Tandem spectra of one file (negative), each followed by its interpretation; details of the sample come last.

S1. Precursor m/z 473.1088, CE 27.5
strong (>30%): 207.0297 [C10H7O5-] 192.0064 145.0295 [C9H5O2-]
medium (5-30%): 473.1053 [C23H21O11- precursor] 327.0717 [C14H15O9-] 265.0715 [C13H13O6-] 234.0166 193.0133 164.0113 117.0348 [C8H5O-]
Result: Tentatively COc1c(O)cc2c(c1O)C1OC(COC(=O)C=Cc3ccc(O)cc3)C(O)C(O)C1OC2=O or a related isomer (C23H22O11, [M-H]-). Class: Cinnamic acids and derivatives. Estimated probability 0.51.
Ranked candidates for C23H22O11 [M-H]-: COc1c(O)cc2c(c1O)C1OC(COC(=O)C=Cc3ccc(O)cc3)C(O)C(O)C1OC2=O: 0.13; other: 0.87

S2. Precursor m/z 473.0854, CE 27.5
strong (>30%): 437.1087 [C20H21O11- (loss of HCl)] 183.0298 [C8H7O5-]
medium (5-30%): 438.1123 327.0723 [C14H15O9-] 168.0064 [C7H4O5-•] 139.0400 [C7H7O3-] 124.0166 [C6H4O3-•] 109.0295 [C6H5O2-] 108.0216 107.0141
Result: Tentative composition C20H22ClO11-. Estimated probability 0.84.

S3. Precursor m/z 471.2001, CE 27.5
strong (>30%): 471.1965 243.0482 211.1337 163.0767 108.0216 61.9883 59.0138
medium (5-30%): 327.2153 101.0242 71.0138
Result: Fragments with one fitting formula: 101.0242 C4H5O3-, 71.0138 C3H3O2-, 59.0138 C2H3O2-. No confident formula. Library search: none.

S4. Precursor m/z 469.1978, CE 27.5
strong (>30%): 469.1976 [C25H29N2O7- precursor] 152.0716 [C8H10NO2-] 122.0612 [C7H8NO-]
medium (5-30%): 425.2165 299.9917 260.1289 [C15H18NO3-] 216.1028 [C13H14NO2-] 188.0714 [C11H10NO2-] 162.0563 [C9H8NO2-] 107.0377 [C6H5NO-•]
Result: C25H29N2O7-; most likely C25H30N2O7 as [M-H]-. No structure assigned. Estimated probability 0.85.

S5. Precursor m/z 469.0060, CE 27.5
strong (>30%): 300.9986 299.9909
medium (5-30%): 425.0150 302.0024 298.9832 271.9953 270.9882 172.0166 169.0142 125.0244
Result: Tentatively Valoneic acid dilactone, O=C(O)c1cc(O)c(O)c(O)c1Oc1cc2c(=O)oc3c(O)c(O)cc4c(=O)oc(c1O)c2c34 or a related isomer (C21H10O13, [M-H]-). Estimated probability 0.50.
Ranked candidates for C21H10O13 [M-H]-: Valoneic acid dilactone, O=C(O)c1cc(O)c(O)c(O)c1Oc1cc2c(=O)oc3c(O)c(O)cc4c(=O)oc(c1O)c2c34: 0.26; O=C(O)c1cc(Oc2cc3c(=O)oc4c(O)c(O)cc5c(=O)oc(c2O)c3c45)c(O)c(O)c1O: 0.05; Sanguisorbic acid dilactone, O=C(O)c1cc(O)c(O)c(Oc2c(O)c(=O)c3oc(O)c4cc(O)c(=O)c5oc(O)c2c3c45)c1: 0.04; other: 0.65

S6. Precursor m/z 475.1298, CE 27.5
strong (>30%): 133.0143 [C4H5O5-] 115.0037 [C4H3O4-]
medium (5-30%): 191.0562 [C7H11O6-] 71.0138 [C3H3O2-]
weak (<5%): 89.0244 72.9930
Result: Tentative composition C16H27O16-. Estimated probability 0.51.

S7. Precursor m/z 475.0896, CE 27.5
strong (>30%): 475.0877 [C22H19O12- precursor] 300.0274 [C15H8O7-•] 271.0247
medium (5-30%): 301.0342 265.0716 [C13H13O6-] 255.0297 243.0295 [C13H7O5-] 151.0036 145.0295 [C9H5O2-] 59.0138 [C2H3O2-]
Result: Tentatively CC(=O)OC1C(CO)OC(Oc2c(-c3ccc(O)c(O)c3)oc3cc(O)cc(O)c3c2=O)C1O or a related isomer (C22H20O12, [M-H]-). Class: Flavonoids. Estimated probability 0.52.

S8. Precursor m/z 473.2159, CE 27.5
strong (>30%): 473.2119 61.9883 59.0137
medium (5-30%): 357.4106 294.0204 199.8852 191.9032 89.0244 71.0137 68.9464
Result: Fragments with one fitting formula: 89.0244 C3H5O3-, 71.0137 C3H3O2-, 59.0137 C2H3O2-. No confident formula. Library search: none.

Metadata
Species named by the depositors: Bergenia purpurascens
Instrument: Q Exactive
Project: Reference metabolome of Bergenia purpurascens, several tissues, redundant spectra removed
